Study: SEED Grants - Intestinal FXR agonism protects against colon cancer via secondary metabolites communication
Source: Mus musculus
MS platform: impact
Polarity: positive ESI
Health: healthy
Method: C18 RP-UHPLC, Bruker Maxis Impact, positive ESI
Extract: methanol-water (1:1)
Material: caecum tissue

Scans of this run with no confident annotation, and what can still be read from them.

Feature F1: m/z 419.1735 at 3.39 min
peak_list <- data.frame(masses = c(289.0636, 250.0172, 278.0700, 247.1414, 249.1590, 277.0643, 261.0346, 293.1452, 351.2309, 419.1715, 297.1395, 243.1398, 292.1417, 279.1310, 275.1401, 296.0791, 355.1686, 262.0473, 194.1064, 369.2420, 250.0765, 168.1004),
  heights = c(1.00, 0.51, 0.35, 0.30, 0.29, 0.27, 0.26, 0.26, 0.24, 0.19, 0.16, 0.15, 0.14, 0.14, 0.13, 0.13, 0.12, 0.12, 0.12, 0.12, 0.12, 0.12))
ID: Not annotated.

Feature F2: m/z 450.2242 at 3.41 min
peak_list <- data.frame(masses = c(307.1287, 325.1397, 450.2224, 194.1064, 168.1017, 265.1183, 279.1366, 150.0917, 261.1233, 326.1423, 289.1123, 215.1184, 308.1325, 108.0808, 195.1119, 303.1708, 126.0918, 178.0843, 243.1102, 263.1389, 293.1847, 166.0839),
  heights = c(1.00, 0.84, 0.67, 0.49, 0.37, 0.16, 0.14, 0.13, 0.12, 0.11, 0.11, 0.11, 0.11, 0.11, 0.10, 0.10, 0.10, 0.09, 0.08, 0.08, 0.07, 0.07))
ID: Low-mass fragments fit 150.0917 C9H12NO+, 126.0918 C7H12NO+, 108.0808 C7H10N+.

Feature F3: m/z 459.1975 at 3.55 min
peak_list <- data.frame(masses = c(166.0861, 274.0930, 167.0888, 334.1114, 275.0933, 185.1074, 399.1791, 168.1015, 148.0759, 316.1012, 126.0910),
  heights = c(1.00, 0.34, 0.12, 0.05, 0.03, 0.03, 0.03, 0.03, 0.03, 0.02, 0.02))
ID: Unassigned.

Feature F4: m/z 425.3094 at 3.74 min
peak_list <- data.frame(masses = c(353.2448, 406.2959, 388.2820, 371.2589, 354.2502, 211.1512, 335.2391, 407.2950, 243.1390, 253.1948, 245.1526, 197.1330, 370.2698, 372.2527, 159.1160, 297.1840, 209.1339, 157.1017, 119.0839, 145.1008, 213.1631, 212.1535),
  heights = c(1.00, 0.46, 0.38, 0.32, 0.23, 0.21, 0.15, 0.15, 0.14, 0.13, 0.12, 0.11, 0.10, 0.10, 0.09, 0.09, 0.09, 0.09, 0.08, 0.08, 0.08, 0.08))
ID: Tentative composition C24H42NO5+. The selected precursor is its M+1 isotope peak.

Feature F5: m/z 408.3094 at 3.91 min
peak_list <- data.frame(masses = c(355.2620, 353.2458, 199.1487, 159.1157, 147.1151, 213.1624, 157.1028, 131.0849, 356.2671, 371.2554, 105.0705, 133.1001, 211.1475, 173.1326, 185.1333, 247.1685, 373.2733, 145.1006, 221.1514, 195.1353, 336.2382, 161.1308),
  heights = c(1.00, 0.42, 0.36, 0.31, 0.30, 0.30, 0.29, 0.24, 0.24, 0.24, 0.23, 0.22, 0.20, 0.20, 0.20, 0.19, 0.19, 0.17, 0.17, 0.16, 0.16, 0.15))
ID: Losses from the precursor: H2O + NH3 to 373.2733. Low-mass fragments fit 173.1326 C13H17+, 145.1006 C11H13+.

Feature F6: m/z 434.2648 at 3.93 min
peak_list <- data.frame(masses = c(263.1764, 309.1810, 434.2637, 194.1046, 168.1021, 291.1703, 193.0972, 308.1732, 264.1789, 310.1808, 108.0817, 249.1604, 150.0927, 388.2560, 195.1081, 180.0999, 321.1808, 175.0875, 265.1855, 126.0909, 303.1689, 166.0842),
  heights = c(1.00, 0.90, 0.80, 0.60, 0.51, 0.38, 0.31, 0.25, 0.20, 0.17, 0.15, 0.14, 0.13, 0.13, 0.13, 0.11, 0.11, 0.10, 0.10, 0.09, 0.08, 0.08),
  ann = c(NA, "C16H25N2O4+", "C23H36N3O5+ precursor", "C10H14N2O2+•", "C9H14NO2+", "C16H23N2O3+", "C10H13N2O2+", "C16H24N2O4+•", NA, "C20H24NO2+", "C7H10N+", "C14H21N2O2+", NA, NA, NA, NA, "C17H25N2O4+", "C10H11N2O+", NA, "C7H12NO+", NA, NA))
ID: Ion formula C23H36N3O5+; adduct and structure open. (p = 0.94)

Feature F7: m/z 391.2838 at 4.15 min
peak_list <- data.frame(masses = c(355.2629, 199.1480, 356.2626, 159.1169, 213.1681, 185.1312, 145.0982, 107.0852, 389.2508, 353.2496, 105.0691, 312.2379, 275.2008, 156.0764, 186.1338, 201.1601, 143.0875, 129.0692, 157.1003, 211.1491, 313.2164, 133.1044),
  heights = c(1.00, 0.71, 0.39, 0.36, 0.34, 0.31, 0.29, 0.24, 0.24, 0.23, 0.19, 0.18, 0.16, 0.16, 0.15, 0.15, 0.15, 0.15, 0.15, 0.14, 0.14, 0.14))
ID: Ion formula C24H39O4+; adduct and structure open.

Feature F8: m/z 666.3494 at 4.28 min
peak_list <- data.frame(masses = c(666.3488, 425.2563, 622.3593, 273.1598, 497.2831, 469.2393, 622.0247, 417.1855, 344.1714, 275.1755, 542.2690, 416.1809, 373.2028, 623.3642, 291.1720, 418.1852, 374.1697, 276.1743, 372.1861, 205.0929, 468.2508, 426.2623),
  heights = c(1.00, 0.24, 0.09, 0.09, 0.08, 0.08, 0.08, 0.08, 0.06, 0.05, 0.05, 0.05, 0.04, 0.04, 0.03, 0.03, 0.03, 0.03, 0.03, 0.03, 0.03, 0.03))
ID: Losses from the precursor: CO2 to 622.3593.
